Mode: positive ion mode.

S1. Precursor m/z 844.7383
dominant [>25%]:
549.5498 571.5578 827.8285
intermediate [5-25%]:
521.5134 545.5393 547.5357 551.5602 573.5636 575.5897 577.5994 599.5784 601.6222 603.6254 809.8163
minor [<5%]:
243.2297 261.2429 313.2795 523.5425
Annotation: Ion formula probably C53H98NO6+. This scan alone may not settle the call. RT = 27.0 min

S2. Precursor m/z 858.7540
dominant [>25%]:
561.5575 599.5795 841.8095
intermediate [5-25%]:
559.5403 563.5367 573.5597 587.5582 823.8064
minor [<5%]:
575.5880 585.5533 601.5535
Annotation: Ion formula probably C54H100NO6+. Some main peaks are unassigned, so the spectrum may be mixed. RT = 27.1 min

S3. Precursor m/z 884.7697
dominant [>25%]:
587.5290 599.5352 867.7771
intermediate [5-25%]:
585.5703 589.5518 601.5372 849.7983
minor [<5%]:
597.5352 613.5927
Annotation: Ion formula probably C56H102NO6+. Some main peaks are unassigned, so the spectrum may be mixed. RT = 27.1 min

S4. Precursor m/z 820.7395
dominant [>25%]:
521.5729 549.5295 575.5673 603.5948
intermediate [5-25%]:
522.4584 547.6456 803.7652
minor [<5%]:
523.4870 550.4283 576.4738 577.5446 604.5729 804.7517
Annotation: The ion is C51H98NO6+. This scan alone may not settle the call. RT = 27.2 min

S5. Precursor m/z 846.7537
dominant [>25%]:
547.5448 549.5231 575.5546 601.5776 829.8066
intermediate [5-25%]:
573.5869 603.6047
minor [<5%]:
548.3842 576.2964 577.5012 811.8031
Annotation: Ion formula probably C53H100NO6+. This scan alone may not settle the call. RT = 27.2 min.
Annotated peaks: 547.5448 C37H71O2+; 549.5231 C36H69O3+; 601.5776 C37H77O5+

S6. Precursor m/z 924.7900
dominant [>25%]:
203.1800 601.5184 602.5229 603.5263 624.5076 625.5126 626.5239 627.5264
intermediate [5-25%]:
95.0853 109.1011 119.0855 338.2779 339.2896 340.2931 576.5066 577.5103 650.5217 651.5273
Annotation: The ion is C59H104NO6+. What was isolated is the M+2 isotope of that ion. RT = 27.2 min

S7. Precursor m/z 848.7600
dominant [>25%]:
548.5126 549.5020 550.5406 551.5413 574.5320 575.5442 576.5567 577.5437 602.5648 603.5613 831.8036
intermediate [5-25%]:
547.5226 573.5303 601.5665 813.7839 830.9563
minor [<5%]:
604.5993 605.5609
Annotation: Ion formula probably C53H100NO6+. What was isolated is the M+2 isotope of that ion. RT = 27.2 min

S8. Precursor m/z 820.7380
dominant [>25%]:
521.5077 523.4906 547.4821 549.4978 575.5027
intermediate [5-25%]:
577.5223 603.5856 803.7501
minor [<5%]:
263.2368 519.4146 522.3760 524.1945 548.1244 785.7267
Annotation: The ion is C51H98NO6+. RT = 27.3 min

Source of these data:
Organism or sample type: Homo sapiens
MS platform: LTQ Velos ETD
Clinical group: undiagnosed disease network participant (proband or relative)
Method: LC-MS/MS lipidomics positive mode
Material: blood plasma
Dataset: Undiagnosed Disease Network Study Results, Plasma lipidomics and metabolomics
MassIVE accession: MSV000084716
